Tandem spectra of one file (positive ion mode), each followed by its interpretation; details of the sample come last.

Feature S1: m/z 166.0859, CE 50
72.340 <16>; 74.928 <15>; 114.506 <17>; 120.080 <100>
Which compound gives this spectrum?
Ion C9H12NO2+, likely [M+H]+ of C9H11NO2; structure open. A better scan would help confirm this. Estimated probability 0.79. RT 443 s.
Chance of each structure for C9H11NO2 [M+H]+: 0.13 Phenylalanine, NC(Cc1ccccc1)C(=O)O; 0.87 none of these
Annotated peaks: 120.080: C8H10N+ (loss of CH2O2)

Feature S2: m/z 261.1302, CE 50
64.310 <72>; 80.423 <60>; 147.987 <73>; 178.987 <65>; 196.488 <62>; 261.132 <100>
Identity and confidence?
Best ion formula, uncertain: C10H22NaO6+. Another ion of the same compound would help confirm this. Much of the strong signal is not assigned to this ion. RT 443 s.

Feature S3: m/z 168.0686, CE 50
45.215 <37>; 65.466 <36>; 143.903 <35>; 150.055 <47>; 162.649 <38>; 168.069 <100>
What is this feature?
Composition C5H14NO3S+; not identified further. A better scan would help confirm this. The spectrum may be mixed. RT 442 s.

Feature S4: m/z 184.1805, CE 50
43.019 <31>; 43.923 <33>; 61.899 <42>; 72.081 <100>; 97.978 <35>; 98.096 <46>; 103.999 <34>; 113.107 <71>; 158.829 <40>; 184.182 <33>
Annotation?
Best ion formula, uncertain: C10H22N3+. Estimated probability 0.60. RT 443 s.
Annotated peaks: 72.081: C4H10N+; 98.096: C6H12N+ (loss of C4H10N2); 113.107: C6H13N2+ (loss of C4H9N); 184.182: C10H22N3+ precursor

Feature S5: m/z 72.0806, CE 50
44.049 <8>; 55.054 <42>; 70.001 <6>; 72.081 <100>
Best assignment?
Ion C4H10N+, likely [M+H]+ of C4H9N; structure open. Estimated probability 0.83. RT 443 s.
Chance of each structure for C4H9N [M+H]+: 0.18 Pyrrolidine, C1CCNC1; 0.82 none of these
Annotated peaks: 44.049: C2H6N+ (loss of C2H4); 55.054: C4H7+ (loss of NH3); 72.081: C4H10N+ precursor

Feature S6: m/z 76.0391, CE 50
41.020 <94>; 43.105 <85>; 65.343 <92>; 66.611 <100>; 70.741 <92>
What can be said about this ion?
Best ion formula, uncertain: C2H6NO2+. A better scan would help confirm this. Much of the strong signal is not assigned to this ion. RT 442 s.

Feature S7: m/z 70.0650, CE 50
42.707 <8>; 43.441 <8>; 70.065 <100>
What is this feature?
Composition C4H8N+; not identified further. A better scan would help confirm this. RT 443 s.

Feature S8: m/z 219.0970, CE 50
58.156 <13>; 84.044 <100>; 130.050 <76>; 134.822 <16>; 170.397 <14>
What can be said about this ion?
Ion C8H15N2O5+, likely [M+H]+ of C8H14N2O5; structure open. Estimated probability 0.83. RT 442 s.
Chance of each structure for C8H14N2O5 [M+H]+: 0.30 Alanine glutamate, CC(N)C(=O)NC(CCC(=O)O)C(=O)O; 0.14 CC(NC(=O)CCC(N)C(=O)O)C(=O)O; 0.04 NC(=O)CCC(NC(=O)CCO)C(=O)O (in silico); 0.04 5-amino-2-[(2-methoxyacetyl)amino]-5-oxopentanoic acid, COCC(=O)NC(CCC(N)=O)C(=O)O; 0.48 none of these
Annotated peaks: 84.044: C4H6NO+; 130.050: C5H8NO3+ (loss of C3H7NO2)

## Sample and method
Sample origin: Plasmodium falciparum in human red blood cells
MS platform: Thermo Orbitrap Exploris 240
Time: 8 h
Material: red blood cells
Treatment: vehicle (DMSO)
Health: infected
Strain: PfD7-GFP
This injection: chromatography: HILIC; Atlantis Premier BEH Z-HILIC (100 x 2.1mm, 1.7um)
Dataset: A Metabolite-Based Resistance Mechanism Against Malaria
